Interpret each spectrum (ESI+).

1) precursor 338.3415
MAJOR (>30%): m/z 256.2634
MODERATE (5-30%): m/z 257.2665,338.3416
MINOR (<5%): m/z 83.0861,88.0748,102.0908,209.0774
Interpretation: Likely N-cyclohexylhexadecanamide, CCCCCCCCCCCCCCCC(=O)NC1CCCCC1 or a close isomer (C22H43NO, [M+H]+). Estimated probability 0.74. Retention time: 6.7 min.
Fragment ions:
- 256.2634: C16H34NO+
- 338.3416: C22H44NO+ precursor
Candidates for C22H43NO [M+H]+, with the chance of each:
- N-cyclohexylhexadecanamide, CCCCCCCCCCCCCCCC(=O)NC1CCCCC1 (74%)
- other (26%)

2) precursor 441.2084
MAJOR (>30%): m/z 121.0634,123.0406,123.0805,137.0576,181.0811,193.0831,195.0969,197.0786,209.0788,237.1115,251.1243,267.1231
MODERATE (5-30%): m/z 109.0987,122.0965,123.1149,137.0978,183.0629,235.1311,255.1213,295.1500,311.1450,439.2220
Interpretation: Likely formula C20H34O9 ([M+Na]+, ion C20H34NaO9+). This scan alone may not settle the call. Estimated probability 0.78. Retention time: 6.5 min.
Fragment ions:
- 121.0634: C8H9O+
- 137.0576: C6H10NaO2+
- 183.0629: C7H12NaO4+
- 193.0831: C9H14NaO3+
- 197.0786: C8H14NaO4+
- 237.1115: C13H17O4+
- 251.1243: C12H20NaO4+
- 267.1231: C14H19O5+
- 295.1500: C14H24NaO5+
- 311.1450: C14H24NaO6+

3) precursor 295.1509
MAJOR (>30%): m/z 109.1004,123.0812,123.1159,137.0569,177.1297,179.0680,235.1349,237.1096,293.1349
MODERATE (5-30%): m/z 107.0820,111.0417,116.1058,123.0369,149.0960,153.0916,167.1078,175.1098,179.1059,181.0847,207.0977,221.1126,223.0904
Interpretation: Fragments with one fitting formula: 153.0916 C9H13O2+, 109.1004 C8H13+. No formula scored well. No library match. Retention time: 6.5 min.

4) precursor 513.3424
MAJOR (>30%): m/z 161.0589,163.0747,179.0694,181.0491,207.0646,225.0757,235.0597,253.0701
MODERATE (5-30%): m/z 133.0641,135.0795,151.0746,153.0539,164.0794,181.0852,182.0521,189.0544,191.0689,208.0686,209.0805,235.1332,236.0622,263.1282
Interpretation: Likely formula C28H48O8 ([M+H]+, ion C28H49O8+). Estimated probability 0.86. Retention time: 6.4 min.
Fragment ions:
- 133.0641: C9H9O+
- 135.0795: C9H11O+
- 151.0746: C9H11O2+
- 153.0539: C8H9O3+
- 161.0589: C10H9O2+
- 163.0747: C10H11O2+
- 179.0694: C10H11O3+
- 181.0491: C9H9O4+
- 181.0852: C10H13O3+
- 189.0544: C11H9O3+
- 191.0689: C11H11O3+
- 207.0646: C11H11O4+
- 209.0805: C11H13O4+
- 225.0757: C11H13O5+
- 235.0597: C12H11O5+
- 235.1332: C14H19O3+
- 253.0701: C12H13O6+
- 263.1282: C15H19O4+

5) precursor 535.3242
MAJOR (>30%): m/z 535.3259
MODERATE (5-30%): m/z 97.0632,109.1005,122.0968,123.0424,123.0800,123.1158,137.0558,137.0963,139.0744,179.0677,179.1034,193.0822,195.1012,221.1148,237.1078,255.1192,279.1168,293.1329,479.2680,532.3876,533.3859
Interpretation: Likely formula C28H48O8 ([M+Na]+, ion C28H48NaO8+). This ion alone may not settle the call. Estimated probability 0.77. Retention time: 6.5 min.
Fragment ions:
- 97.0632: C4H10NaO+
- 109.1005: C8H13+
- 123.1158: C9H15+
- 137.0558: C6H10NaO2+
- 137.0963: C9H13O+
- 139.0744: C8H11O2+
- 179.0677: C8H12NaO3+
- 179.1034: C9H16NaO2+
- 193.0822: C9H14NaO3+
- 195.1012: C11H15O3+
- 237.1078: C11H18NaO4+
- 255.1192: C11H20NaO5+
- 535.3259: C28H48NaO8+ precursor

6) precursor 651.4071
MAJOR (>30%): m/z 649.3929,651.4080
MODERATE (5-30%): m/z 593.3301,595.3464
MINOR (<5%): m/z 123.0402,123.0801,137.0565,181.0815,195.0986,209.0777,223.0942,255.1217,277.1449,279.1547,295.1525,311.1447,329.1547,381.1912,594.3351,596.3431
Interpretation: Candidate ion formulas, none certain: C34H60NaO10+ 0.11. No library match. Retention time: 6.7 min.

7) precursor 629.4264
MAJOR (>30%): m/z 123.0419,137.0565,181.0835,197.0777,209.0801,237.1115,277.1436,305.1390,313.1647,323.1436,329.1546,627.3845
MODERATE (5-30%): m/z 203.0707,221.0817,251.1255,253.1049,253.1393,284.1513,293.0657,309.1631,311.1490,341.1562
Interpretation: No formula scored well. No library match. Retention time: 6.7 min.

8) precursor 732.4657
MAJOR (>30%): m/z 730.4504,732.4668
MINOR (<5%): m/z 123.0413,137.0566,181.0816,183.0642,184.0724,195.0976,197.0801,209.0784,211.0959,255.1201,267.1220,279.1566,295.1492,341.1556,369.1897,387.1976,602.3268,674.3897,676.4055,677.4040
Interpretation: Candidate ion formulas, none certain: C39H67NNaO10+ 0.12. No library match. Retention time: 6.7 min.

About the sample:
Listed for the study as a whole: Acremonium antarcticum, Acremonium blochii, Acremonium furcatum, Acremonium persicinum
Acquired on: impact HD
Study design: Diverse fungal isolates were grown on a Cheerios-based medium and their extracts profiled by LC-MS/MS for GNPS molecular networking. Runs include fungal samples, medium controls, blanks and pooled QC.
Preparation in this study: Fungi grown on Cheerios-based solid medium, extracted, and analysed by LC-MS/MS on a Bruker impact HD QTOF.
Material: fungal culture extract
Medium: Cheerios-based medium
Study: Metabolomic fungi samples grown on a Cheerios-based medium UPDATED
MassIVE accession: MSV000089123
